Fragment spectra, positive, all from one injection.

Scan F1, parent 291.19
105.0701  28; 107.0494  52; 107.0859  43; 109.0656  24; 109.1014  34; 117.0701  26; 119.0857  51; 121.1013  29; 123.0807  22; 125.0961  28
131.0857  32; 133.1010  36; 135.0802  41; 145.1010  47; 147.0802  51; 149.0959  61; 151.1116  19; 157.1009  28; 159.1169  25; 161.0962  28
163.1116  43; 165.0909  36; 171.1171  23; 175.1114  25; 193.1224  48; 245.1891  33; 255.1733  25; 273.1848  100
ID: Fragments with one fitting formula: 171.1171 C13H15+, 159.1169 C12H15+, 157.1009 C12H13+, 145.1010 C11H13+, 133.1010 C10H13+, 131.0857 C10H11+, 125.0961 C8H13O+, 121.1013 C9H13+, 119.0857 C9H11+, 117.0701 C9H9+, 109.1014 C8H13+, 107.0859 C8H11+, 105.0701 C8H9+. It comes off at 4.1 min.

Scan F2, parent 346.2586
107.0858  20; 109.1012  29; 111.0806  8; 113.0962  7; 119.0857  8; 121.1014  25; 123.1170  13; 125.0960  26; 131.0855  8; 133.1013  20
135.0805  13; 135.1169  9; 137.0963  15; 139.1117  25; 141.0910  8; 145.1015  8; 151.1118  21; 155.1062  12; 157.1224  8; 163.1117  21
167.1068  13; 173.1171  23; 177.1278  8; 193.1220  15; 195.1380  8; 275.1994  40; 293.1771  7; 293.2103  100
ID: Fragments with one fitting formula: 173.1171 C9H17O3+, 157.1224 C9H17O2+, 145.1015 C11H13+, 141.0910 C8H13O2+, 139.1117 C9H15O+, 137.0963 C9H13O+, 135.1169 C10H15+, 135.0805 C9H11O+, 133.1013 C10H13+, 131.0855 C10H11+, 125.0960 C8H13O+, 123.1170 C9H15+, 121.1014 C9H13+, 119.0857 C9H11+, 113.0962 C7H13O+, 111.0806 C7H11O+, 109.1012 C8H13+, 107.0858 C8H11+. It comes off at 4.1 min.

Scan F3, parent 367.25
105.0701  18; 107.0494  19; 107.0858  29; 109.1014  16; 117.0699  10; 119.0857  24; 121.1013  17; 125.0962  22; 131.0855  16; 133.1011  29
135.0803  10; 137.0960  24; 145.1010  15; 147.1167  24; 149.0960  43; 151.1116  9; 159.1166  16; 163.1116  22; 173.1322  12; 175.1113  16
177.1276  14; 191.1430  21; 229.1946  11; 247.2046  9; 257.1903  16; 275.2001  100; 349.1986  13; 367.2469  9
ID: Fragments with one fitting formula: 173.1322 C13H17+, 163.1116 C11H15O+, 159.1166 C12H15+, 151.1116 C10H15O+, 149.0960 C10H13O+, 147.1167 C11H15+, 145.1010 C11H13+, 137.0960 C9H13O+, 135.0803 C9H11O+, 133.1011 C10H13+, 131.0855 C10H11+, 125.0962 C8H13O+, 121.1013 C9H13+, 119.0857 C9H11+, 117.0699 C9H9+, 109.1014 C8H13+, 107.0858 C8H11+, 107.0494 C7H7O+, 105.0701 C8H9+. It comes off at 4.1 min.

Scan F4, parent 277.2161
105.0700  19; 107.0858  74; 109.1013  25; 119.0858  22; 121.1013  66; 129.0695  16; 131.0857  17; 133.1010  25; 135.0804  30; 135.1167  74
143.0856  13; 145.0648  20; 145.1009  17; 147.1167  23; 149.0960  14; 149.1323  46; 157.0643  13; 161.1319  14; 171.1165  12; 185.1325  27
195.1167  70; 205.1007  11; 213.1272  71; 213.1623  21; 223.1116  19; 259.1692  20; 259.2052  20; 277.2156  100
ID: Fragments with one fitting formula: 161.1319 C12H17+, 149.1323 C11H17+, 149.0960 C10H13O+, 147.1167 C11H15+, 145.1009 C11H13+, 135.1167 C10H15+, 135.0804 C9H11O+, 133.1010 C10H13+, 131.0857 C10H11+, 121.1013 C9H13+, 119.0858 C9H11+, 109.1013 C8H13+, 107.0858 C8H11+, 105.0700 C8H9+. It comes off at 4.1 min.

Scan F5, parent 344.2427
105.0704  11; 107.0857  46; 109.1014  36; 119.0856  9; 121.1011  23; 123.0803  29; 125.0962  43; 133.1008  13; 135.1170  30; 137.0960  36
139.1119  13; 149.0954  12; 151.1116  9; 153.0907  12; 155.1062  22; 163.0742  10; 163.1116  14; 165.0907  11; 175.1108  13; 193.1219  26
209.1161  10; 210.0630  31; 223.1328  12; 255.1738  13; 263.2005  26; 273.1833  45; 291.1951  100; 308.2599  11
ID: Fragments with one fitting formula: 151.1116 C10H15O+, 139.1119 C9H15O+, 137.0960 C9H13O+, 135.1170 C10H15+, 133.1008 C10H13+, 125.0962 C8H13O+, 123.0803 C8H11O+, 121.1011 C9H13+, 119.0856 C9H11+, 109.1014 C8H13+, 107.0857 C8H11+, 105.0704 C8H9+. It comes off at 4.2 min.

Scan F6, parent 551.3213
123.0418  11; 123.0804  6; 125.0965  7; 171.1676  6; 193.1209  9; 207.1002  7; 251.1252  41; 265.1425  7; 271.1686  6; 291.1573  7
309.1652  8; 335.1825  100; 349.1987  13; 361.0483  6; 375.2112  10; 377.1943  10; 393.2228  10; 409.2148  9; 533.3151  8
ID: Fragments with one fitting formula: 125.0965 C8H13O+, 123.0804 C8H11O+. It comes off at 4.2 min.

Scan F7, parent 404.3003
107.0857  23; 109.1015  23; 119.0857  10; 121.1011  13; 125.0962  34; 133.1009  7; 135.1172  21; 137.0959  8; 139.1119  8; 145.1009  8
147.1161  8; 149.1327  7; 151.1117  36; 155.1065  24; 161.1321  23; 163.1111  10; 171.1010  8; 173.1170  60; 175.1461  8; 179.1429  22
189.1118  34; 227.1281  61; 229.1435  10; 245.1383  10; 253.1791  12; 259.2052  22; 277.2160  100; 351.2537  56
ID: Fragments with one fitting formula: 161.1321 C12H17+, 155.1065 C9H15O2+, 151.1117 C10H15O+, 149.1327 C11H17+, 147.1161 C11H15+, 145.1009 C11H13+, 139.1119 C9H15O+, 137.0959 C9H13O+, 135.1172 C10H15+, 133.1009 C10H13+, 125.0962 C8H13O+, 121.1011 C9H13+, 119.0857 C9H11+, 109.1015 C8H13+, 107.0857 C8H11+. It comes off at 4.2 min.

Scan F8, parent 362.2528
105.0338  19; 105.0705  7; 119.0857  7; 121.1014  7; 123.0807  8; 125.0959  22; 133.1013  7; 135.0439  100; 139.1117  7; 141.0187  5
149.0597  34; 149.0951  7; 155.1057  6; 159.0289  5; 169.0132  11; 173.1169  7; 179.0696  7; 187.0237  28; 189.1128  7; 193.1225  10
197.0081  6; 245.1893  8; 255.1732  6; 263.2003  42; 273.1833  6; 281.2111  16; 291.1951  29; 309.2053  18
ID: Fragments with one fitting formula: 139.1117 C9H15O+, 133.1013 C10H13+, 125.0959 C8H13O+, 123.0807 C8H11O+, 121.1014 C9H13+, 119.0857 C9H11+, 105.0705 C8H9+. It comes off at 4.3 min.

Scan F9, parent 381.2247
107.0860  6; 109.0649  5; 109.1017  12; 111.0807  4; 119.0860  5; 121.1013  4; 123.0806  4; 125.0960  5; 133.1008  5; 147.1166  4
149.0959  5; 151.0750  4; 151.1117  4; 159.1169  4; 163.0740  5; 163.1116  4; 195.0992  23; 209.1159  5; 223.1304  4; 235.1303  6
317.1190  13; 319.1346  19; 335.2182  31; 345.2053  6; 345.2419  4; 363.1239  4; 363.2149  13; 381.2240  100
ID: Fragments with one fitting formula: 163.1116 C11H15O+, 159.1169 C12H15+, 151.1117 C10H15O+, 149.0959 C10H13O+, 147.1166 C11H15+, 133.1008 C10H13+, 125.0960 C8H13O+, 123.0806 C8H11O+, 121.1013 C9H13+, 119.0860 C9H11+, 111.0807 C7H11O+, 109.1017 C8H13+, 109.0649 C7H9O+, 107.0860 C8H11+. It comes off at 4.3 min.

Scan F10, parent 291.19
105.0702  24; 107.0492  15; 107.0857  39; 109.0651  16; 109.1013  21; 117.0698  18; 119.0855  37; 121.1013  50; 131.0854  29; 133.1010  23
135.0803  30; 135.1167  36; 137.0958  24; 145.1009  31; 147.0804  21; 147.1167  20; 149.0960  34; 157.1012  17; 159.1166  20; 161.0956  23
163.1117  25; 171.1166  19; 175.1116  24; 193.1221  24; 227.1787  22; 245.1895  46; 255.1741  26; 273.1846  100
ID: Fragments with one fitting formula: 171.1166 C13H15+, 159.1166 C12H15+, 157.1012 C12H13+, 147.1167 C11H15+, 145.1009 C11H13+, 135.1167 C10H15+, 133.1010 C10H13+, 131.0854 C10H11+, 121.1013 C9H13+, 119.0855 C9H11+, 117.0698 C9H9+, 109.1013 C8H13+, 107.0857 C8H11+, 105.0702 C8H9+. It comes off at 4.3 min.

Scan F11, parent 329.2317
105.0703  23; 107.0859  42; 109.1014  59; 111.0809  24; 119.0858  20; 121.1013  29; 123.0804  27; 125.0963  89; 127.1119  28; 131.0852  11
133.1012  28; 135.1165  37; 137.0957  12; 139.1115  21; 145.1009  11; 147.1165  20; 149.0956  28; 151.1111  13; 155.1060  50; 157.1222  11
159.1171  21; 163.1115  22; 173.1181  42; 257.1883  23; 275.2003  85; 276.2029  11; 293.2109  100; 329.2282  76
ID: Fragments with one fitting formula: 159.1171 C12H15+, 157.1222 C9H17O2+, 139.1115 C9H15O+, 135.1165 C10H15+, 133.1012 C10H13+, 127.1119 C8H15O+, 125.0963 C8H13O+, 123.0804 C8H11O+, 121.1013 C9H13+, 119.0858 C9H11+, 111.0809 C7H11O+, 109.1014 C8H13+, 107.0859 C8H11+, 105.0703 C8H9+. It comes off at 4.3 min.

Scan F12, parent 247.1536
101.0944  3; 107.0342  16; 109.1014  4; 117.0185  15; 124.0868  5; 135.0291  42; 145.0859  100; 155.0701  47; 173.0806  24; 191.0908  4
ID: Fragments with one fitting formula: 145.0859 C7H13O3+, 124.0868 C6H10N3+, 117.0185 C4H5O4+. It comes off at 4.3 min.

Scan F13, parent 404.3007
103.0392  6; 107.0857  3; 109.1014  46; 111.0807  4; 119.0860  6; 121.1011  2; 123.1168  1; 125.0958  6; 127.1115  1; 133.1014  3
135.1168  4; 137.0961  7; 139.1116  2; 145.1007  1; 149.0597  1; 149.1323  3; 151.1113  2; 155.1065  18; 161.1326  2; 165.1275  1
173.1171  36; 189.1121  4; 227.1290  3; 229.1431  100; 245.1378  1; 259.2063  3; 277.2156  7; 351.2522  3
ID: Fragments with one fitting formula: 173.1171 C9H17O3+, 155.1065 C9H15O2+, 137.0961 C9H13O+, 119.0860 C9H11+, 109.1014 C8H13+, 103.0392 C4H7O3+. It comes off at 4.3 min.

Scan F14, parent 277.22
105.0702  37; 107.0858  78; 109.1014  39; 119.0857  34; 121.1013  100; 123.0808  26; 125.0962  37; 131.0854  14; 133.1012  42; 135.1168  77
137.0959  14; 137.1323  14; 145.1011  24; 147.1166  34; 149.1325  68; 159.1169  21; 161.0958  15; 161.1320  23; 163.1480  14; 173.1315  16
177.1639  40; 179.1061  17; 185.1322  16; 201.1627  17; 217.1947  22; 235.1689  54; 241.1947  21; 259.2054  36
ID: Unassigned. It comes off at 4.3 min.

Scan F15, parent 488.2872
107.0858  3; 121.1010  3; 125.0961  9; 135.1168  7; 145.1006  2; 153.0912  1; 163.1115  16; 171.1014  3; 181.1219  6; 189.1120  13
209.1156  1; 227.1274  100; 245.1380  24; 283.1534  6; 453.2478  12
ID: Fragments with one fitting formula: 135.1168 C10H15+, 125.0961 C8H13O+. It comes off at 4.3 min.

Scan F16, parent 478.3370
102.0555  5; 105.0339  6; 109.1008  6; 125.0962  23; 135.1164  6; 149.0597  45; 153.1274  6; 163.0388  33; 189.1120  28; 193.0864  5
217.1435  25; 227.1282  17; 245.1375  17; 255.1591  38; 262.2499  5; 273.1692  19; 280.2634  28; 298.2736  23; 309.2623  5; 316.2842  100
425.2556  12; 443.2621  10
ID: Fragments with one fitting formula: 153.1274 C10H17O+, 135.1164 C10H15+, 125.0962 C8H13O+, 109.1008 C8H13+, 102.0555 C4H8NO2+. It comes off at 4.4 min.

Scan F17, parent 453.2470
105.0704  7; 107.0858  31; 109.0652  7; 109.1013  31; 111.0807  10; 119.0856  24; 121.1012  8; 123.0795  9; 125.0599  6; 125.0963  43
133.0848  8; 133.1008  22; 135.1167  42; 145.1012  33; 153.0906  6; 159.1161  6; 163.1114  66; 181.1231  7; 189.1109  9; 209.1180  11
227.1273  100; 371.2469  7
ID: Possibly a dimer of the ion at 227.1273. Fragments with one fitting formula: 159.1161 C12H15+, 145.1012 C11H13+, 135.1167 C10H15+, 133.1008 C10H13+, 125.0963 C8H13O+, 125.0599 C7H9O2+, 121.1012 C9H13+, 119.0856 C9H11+, 111.0807 C7H11O+, 109.1013 C8H13+, 109.0652 C7H9O+, 107.0858 C8H11+, 105.0704 C8H9+. It comes off at 4.4 min.

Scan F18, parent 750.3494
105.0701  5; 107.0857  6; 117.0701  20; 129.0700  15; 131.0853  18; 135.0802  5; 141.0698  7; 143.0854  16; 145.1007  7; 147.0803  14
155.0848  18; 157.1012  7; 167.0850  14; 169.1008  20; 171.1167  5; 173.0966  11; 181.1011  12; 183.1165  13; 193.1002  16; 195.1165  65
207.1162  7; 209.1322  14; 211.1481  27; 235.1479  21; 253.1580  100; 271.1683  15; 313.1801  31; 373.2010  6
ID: Fragments with one fitting formula: 171.1167 C13H15+, 169.1008 C13H13+, 157.1012 C12H13+, 155.0848 C12H11+, 145.1007 C11H13+, 143.0854 C11H11+, 141.0698 C11H9+, 135.0802 C9H11O+, 131.0853 C10H11+, 129.0700 C10H9+, 117.0701 C9H9+, 107.0857 C8H11+, 105.0701 C8H9+. It comes off at 4.4 min.

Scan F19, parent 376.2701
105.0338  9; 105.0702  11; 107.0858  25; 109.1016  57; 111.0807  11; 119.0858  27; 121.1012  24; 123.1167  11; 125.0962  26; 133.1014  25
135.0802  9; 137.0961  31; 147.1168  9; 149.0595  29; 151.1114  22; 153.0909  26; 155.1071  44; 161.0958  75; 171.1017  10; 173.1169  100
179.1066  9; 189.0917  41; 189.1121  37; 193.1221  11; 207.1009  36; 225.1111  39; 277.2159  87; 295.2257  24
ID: Fragments with one fitting formula: 171.1017 C9H15O3+, 155.1071 C9H15O2+, 147.1168 C11H15+, 137.0961 C9H13O+, 135.0802 C9H11O+, 133.1014 C10H13+, 125.0962 C8H13O+, 123.1167 C9H15+, 121.1012 C9H13+, 119.0858 C9H11+, 111.0807 C7H11O+, 109.1016 C8H13+, 107.0858 C8H11+, 105.0702 C8H9+. It comes off at 4.4 min.

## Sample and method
Organisms in the study include: Homo sapiens, Felis catus
MS platform: qExactive
Method: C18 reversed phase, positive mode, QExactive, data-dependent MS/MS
Extract: 70% methanol swab extract
Project: Fermentation Festival Samples GNPS
Repository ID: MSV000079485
